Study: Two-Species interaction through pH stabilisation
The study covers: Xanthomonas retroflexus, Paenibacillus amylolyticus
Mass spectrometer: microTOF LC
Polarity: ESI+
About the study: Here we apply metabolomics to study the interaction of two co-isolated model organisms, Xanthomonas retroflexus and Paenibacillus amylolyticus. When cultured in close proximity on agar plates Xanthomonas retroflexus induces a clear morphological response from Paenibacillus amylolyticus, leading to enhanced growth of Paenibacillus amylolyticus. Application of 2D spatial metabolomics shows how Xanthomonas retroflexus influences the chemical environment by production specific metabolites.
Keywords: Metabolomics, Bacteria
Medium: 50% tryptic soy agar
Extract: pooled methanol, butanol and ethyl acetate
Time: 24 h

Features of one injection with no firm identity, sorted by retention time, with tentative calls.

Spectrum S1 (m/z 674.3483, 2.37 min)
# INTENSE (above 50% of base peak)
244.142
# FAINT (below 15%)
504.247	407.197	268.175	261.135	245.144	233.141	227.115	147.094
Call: Likely formula C32H47N7O9 ([M+H]+, ion C32H48N7O9+). A better scan would help confirm this. Estimated probability 0.87.
Assigned peaks: 147.094: C9H11N2+; 244.142: C9H18N5O3+
Structure candidates for C32H47N7O9 [M+H]+, most likely first: CC(N)C(=O)NC(C(=O)N1CCCC1C(=O)NC(Cc1ccc(O)cc1)C(=O)N1CCCC1C(=O)NC(CCC(N)=O)C(=O)O)C(C)C, p=0.37; something else, p=0.63

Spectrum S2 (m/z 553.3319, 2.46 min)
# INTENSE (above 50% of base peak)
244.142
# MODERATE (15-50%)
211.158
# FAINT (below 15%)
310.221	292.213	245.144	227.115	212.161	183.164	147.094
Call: Likely formula C26H44N6O7 ([M+H]+, ion C26H45N6O7+). A better scan would help confirm this. Estimated probability 0.74.
Assigned peaks: 147.094: C9H11N2+; 244.142: C9H18N5O3+
Structure candidates for C26H44N6O7 [M+H]+, most likely first: CC(C)CC(N)C(=O)N1CCCC1C(=O)NC(C(=O)N1CCCC1C(=O)NC(CCC(N)=O)C(=O)O)C(C)C, p=0.37; CCC(C)C(N)C(=O)N1CCCC1C(=O)NC(C(=O)N1CCCC1C(=O)NC(CCC(N)=O)C(=O)O)C(C)C (in silico), p=0.03; something else, p=0.60

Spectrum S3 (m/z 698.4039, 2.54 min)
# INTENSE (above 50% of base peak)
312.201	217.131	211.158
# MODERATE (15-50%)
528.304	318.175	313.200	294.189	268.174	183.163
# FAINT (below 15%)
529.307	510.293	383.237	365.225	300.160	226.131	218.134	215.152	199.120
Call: Likely formula C32H55N7O10 ([M+H]+, ion C32H56N7O10+). A better scan would help confirm this. Estimated probability 0.80.
Assigned peaks: 199.120: C8H15N4O2+; 211.158: C10H19N4O+; 215.152: C9H19N4O2+; 217.131: C8H17N4O3+

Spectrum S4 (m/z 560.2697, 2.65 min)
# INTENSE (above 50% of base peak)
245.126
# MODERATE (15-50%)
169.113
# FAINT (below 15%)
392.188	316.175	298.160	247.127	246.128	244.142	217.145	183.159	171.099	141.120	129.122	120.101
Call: Tentatively CC(N)C(=O)N1CCCC1C(=O)NC(Cc1ccccc1)C(=O)N1CCCC1C(=O)NC(CCC(=O)O)C(=O)O or a related isomer (C27H37N5O8, [M+H]+). A better scan would help confirm this. Estimated probability 0.64.
Assigned peaks: 245.126: C9H17N4O4+
Structure candidates for C27H37N5O8 [M+H]+, most likely first: CC(N)C(=O)N1CCCC1C(=O)NC(Cc1ccccc1)C(=O)N1CCCC1C(=O)NC(CCC(=O)O)C(=O)O, p=0.64; something else, p=0.36

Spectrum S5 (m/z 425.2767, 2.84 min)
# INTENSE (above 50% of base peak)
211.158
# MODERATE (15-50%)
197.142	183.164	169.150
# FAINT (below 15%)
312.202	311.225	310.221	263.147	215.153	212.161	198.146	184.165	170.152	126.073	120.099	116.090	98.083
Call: Likely formula C21H36N4O5 ([M+H]+, ion C21H37N4O5+). A better scan would help confirm this. Estimated probability 0.91.
Assigned peaks: 211.158: C10H19N4O+; 215.153: C9H19N4O2+
Structure candidates for C21H36N4O5 [M+H]+, most likely first: CC(C)CC(N)C(=O)N1CCCC1C(=O)NC(C(=O)N1CCCC1C(=O)O)C(C)C (in silico), p=0.13; CCC(C)C(N)C(=O)N1CCCC1C(=O)NC(C(=O)N1CCCC1C(=O)O)C(C)C (in silico), p=0.04; something else, p=0.83

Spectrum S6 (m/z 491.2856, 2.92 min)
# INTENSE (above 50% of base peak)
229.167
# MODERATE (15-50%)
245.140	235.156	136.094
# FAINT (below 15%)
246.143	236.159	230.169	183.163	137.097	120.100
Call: The ion is C25H39N4O6+. A better scan would help confirm this. Estimated probability 0.93.
Assigned peaks: 229.167: C10H21N4O2+

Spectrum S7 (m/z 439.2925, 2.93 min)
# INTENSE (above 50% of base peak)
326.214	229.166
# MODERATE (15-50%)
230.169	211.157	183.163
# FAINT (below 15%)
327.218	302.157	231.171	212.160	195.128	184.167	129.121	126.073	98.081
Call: Likely formula C22H38N4O5 ([M+H]+, ion C22H39N4O5+). Class: Polypeptides. A better scan would help confirm this. Estimated probability 0.90.
Assigned peaks: 211.157: C10H19N4O+; 229.166: C10H21N4O2+; 326.214: C21H28NO2+
Structure candidates for C22H38N4O5 [M+H]+, most likely first: CC(C)CC(N)C(=O)N1CCCC1C(=O)N1CCCC1C(=O)NC(CC(C)C)C(=O)O, p=0.06; CCC(C)C(N)C(=O)N1CCCC1C(=O)N1CCCC1C(=O)NC(CC(C)C)C(=O)O (in silico), p=0.04; CCC(C)C(N)C(=O)N1CCCC1C(=O)N1CCCC1C(=O)NC(C(=O)O)C(C)CC (in silico), p=0.03; something else, p=0.87

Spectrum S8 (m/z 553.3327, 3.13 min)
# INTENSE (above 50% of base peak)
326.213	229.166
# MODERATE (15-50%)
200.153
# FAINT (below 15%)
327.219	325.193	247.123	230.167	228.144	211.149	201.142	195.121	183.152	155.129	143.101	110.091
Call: Ion formula probably C26H45N6O7+. A better scan would help confirm this. Estimated probability 0.59.
Assigned peaks: 155.129: C7H15N4+; 200.153: C8H18N5O+; 229.166: C10H21N4O2+; 326.213: C21H28NO2+
Structure candidates for C26H44N6O7 [M+H]+, most likely first: CCC(C)C(NC(=O)C(N)CC(N)=O)C(=O)N1CCCC1C(=O)N1CCCC1C(=O)NC(CC(C)C)C(=O)O, p=0.19; CCC(C)C(NC(=O)C1CCCN1C(=O)C1CCCN1C(=O)C(NC(=O)C(N)CC(N)=O)C(C)CC)C(=O)O (in silico), p=0.04; something else, p=0.77

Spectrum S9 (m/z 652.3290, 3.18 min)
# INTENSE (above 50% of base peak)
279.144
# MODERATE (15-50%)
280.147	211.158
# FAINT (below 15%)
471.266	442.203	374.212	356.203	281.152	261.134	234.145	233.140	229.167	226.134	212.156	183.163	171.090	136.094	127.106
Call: Ion formula probably C34H46N5O8+. A better scan would help confirm this. Estimated probability 0.69.
Assigned peaks: 211.158: C10H19N4O+; 229.167: C10H21N4O2+
Structure candidates for C34H45N5O8 [M+H]+, most likely first: CC(C)CC(N)C(=O)N1CCCC1C(=O)NC(Cc1ccc(O)cc1)C(=O)N1CCCC1C(=O)NC(Cc1ccc(O)cc1)C(=O)O, p=0.15; CCC(C)C(N)C(=O)N1CCCC1C(=O)NC(Cc1ccc(O)cc1)C(=O)N1CCCC1C(=O)NC(Cc1ccc(O)cc1)C(=O)O (in silico), p=0.03; something else, p=0.82

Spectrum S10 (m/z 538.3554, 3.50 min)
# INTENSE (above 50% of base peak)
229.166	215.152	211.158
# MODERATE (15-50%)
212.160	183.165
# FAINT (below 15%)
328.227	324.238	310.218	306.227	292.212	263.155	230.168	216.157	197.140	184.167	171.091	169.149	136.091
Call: Likely formula C27H47N5O6 ([M+H]+, ion C27H48N5O6+). A better scan would help confirm this. Estimated probability 0.78.
Assigned peaks: 171.091: C11H11N2+; 197.140: C9H17N4O+; 215.152: C9H19N4O2+; 229.166: C10H21N4O2+; 306.227: C15H32NO5+

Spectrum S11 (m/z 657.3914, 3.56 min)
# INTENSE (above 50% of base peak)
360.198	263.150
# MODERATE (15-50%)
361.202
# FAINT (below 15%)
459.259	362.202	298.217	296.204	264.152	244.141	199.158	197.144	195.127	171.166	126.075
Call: Likely CC(C)C(N)C(=O)NC(C(=O)NC(C(=O)N1CCCC1C(=O)N1CCCC1C(=O)NC(Cc1ccccc1)C(=O)O)C(C)C)C(C)C or a close isomer (C34H52N6O7, [M+H]+). Estimated probability 0.76.
Assigned peaks: 199.158: C9H19N4O+; 360.198: C24H26NO2+
Structure candidates for C34H52N6O7 [M+H]+, most likely first: CC(C)C(N)C(=O)NC(C(=O)NC(C(=O)N1CCCC1C(=O)N1CCCC1C(=O)NC(Cc1ccccc1)C(=O)O)C(C)C)C(C)C, p=0.76; something else, p=0.24

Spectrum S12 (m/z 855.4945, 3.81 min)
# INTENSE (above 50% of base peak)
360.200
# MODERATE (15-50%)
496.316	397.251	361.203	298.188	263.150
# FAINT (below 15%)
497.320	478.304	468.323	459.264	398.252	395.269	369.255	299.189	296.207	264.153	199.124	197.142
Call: Likely formula C43H66N8O10 ([M+H]+, ion C43H67N8O10+). Estimated probability 0.72.
Assigned peaks: 199.124: C13H15N2+
Structure candidates for C43H66N8O10 [M+H]+, most likely first: CC(C)C(NC(=O)C(NC(=O)C1CCCN1C(=O)C(N)C(C)O)C(C)C)C(=O)NC(C(=O)N1CCCC1C(=O)N1CCCC1C(=O)NC(Cc1ccccc1)C(=O)O)C(C)C, p=0.16; something else, p=0.84

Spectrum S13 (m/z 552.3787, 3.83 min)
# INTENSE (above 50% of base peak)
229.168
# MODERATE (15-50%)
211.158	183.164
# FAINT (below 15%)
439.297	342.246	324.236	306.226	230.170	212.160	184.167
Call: Likely formula C28H49N5O6 ([M+H]+, ion C28H50N5O6+). Class: Carboxylic acids and derivatives. A better scan would help confirm this. Estimated probability 0.84.
Assigned peaks: 229.168: C10H21N4O2+; 306.226: C15H32NO5+; 342.246: C22H32NO2+
Structure candidates for C28H49N5O6 [M+H]+, most likely first: CCC(C)C(N)C(=O)N1CCCC1C(=O)NC(C(=O)N1CCCC1C(=O)NC(C(=O)O)C(C)CC)C(C)CC (in silico), p=0.13; CC(C)CC(N)C(=O)N1CCCC1C(=O)NC(CC(C)C)C(=O)N1CCCC1C(=O)NC(CC(C)C)C(=O)O, p=0.04; something else, p=0.83

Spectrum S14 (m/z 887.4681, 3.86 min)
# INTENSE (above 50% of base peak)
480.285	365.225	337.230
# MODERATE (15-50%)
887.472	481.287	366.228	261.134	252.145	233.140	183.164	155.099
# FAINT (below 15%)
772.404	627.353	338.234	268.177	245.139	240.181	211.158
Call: Likely formula C46H62N8O10 ([M+H]+, ion C46H63N8O10+). A better scan would help confirm this. Estimated probability 0.71.
Assigned peaks: 211.158: C10H19N4O+; 887.472: precursor
Structure candidates for C46H62N8O10 [M+H]+, most likely first: CCC(C)C(NC(=O)C1CCCN1C(=O)CNC(=O)C1CCCN1C(=O)C(Cc1ccccc1)NC(=O)C1CCCN1C(=O)C(N)Cc1ccc(O)cc1)C(=O)N1CCCC1C(=O)O, p=0.26; something else, p=0.74

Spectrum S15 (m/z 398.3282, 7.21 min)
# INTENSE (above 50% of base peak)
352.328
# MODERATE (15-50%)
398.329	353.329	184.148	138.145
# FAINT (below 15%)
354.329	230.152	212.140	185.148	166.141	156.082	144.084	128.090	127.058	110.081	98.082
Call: Ion formula probably C23H44NO4+. A better scan would help confirm this.

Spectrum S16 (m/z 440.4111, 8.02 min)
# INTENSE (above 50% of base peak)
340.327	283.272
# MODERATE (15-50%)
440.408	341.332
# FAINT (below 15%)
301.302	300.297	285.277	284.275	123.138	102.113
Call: The ion is C27H54NO3+. A better scan would help confirm this. Some main peaks are unassigned, so the spectrum may be mixed.

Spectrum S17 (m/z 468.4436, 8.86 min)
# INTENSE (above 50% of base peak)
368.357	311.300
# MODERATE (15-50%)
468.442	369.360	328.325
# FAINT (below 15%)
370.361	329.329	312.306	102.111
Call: Tentatively CCCCCCCCCCCCCCCCCC(=O)OCCN1C(C)(C)CC(O)CC1(C)C or a related isomer (C29H57NO3, [M+H]+). Estimated probability 0.66.
Assigned peaks: 328.325: C20H42NO2+; 368.357: C23H46NO2+; 468.442: precursor
Structure candidates for C29H57NO3 [M+H]+, most likely first: CCCCCCCCCCCCCCCCCC(=O)OCCN1C(C)(C)CC(O)CC1(C)C, p=0.66; something else, p=0.34

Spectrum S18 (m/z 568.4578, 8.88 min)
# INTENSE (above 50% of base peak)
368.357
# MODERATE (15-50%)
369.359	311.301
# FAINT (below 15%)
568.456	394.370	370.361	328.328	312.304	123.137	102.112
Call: Likely formula C33H61NO6 ([M+H]+, ion C33H62NO6+). Estimated probability 0.83.
Assigned peaks: 368.357: C23H46NO2+; 394.370: C25H48NO2+; 568.456: precursor
Structure candidates for C33H61NO6 [M+H]+, most likely first: CCCCCCCCCCCCCCCCCC(=O)OCCN1C(C)(C)CC(OC(=O)CCC(=O)O)CC1(C)C (in silico), p=0.21; something else, p=0.79

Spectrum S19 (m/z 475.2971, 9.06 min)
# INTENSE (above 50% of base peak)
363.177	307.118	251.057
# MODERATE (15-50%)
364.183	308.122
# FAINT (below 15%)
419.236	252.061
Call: Ion formula probably C28H44O4P+. A better scan would help confirm this. Some main peaks are unassigned, so the spectrum may be mixed.

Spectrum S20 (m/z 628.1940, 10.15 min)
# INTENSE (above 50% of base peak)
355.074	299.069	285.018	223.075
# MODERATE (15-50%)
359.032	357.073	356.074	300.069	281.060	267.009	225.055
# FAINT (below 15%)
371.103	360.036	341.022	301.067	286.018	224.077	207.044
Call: Likely siloxane background ion. A better scan would help confirm this. Estimated probability 0.93.

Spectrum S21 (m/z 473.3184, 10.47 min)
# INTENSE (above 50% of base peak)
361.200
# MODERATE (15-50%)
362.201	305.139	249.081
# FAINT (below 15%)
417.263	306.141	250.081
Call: The ion is C29H46O3P+. A better scan would help confirm this. Some main peaks are unassigned, so the spectrum may be mixed.

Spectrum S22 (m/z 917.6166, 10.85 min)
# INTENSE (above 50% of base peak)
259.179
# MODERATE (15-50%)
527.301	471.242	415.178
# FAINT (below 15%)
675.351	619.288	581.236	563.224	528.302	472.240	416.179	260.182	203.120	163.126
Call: Ion formula probably C56H85O10+. A better scan would help confirm this. Some main peaks are unassigned, so the spectrum may be mixed.

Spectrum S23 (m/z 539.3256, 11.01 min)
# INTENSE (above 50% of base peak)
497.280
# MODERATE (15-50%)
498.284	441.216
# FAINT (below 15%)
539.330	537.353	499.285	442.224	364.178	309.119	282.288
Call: Likely formula C31H49O4P ([M+Na]+, ion C31H49NaO4P+). Class: Organic phosphoric acids and derivatives. Another ion of the same compound would help confirm this. Estimated probability 0.86.
Assigned peaks: 441.216: C24H35NaO4P+ loss of C7H14; 497.280: C28H43NaO4P+ loss of C3H6; 539.330: precursor

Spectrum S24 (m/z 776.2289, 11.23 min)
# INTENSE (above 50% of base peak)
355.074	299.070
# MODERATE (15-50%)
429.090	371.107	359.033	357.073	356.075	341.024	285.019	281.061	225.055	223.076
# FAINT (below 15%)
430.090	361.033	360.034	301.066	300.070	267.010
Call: Likely siloxane background ion. A better scan would help confirm this. Estimated probability 0.93.

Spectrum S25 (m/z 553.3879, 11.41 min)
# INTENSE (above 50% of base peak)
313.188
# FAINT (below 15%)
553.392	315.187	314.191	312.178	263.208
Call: Ion formula probably C30H58NaO5S+. A better scan would help confirm this. Estimated probability 0.67.
Assigned peaks: 263.208: C14H31O2S+; 313.188: C17H29O3S+; 553.392: precursor
Structure candidates for C30H58O5S [M+Na]+, most likely first: Didodecyl 3,3'-sulphinylbispropionate, CCCCCCCCCCCCOC(=O)CC[S+]([O-])CCC(=O)OCCCCCCCCCCCC, p=0.24; something else, p=0.76

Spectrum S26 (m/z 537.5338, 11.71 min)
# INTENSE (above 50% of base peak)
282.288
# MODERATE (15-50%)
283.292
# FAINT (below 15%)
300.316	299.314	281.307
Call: Ion formula probably C34H69N2O2+. Some main peaks are unassigned, so the spectrum may be mixed.

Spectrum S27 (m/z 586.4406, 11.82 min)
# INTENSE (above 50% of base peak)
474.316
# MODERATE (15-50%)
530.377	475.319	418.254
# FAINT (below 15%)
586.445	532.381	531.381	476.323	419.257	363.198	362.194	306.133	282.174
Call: Likely formula C36H60NO3P ([M+H]+, ion C36H61NO3P+). Class: Benzene and substituted derivatives. Estimated probability 0.82.
Assigned peaks: 362.194: C20H29NO3P+; 418.254: C24H37NO3P+; 474.316: C28H45NO3P+; 530.377: C32H53NO3P+ loss of C4H8; 586.445: precursor
Structure candidates for C36H60NO3P [M+H]+, most likely first: CCCCN(CCCC)P(=O)(Oc1ccc(C(C)(C)C)cc1C(C)(C)C)Oc1ccc(C(C)(C)C)cc1C(C)(C)C (in silico), p=0.11; CC(C)(C)c1cc(C(C)(C)C)c(OP(N)(=O)Oc2c(C(C)(C)C)cc(C(C)(C)C)cc2C(C)(C)C)c(C(C)(C)C)c1 (in silico), p=0.03; something else, p=0.86
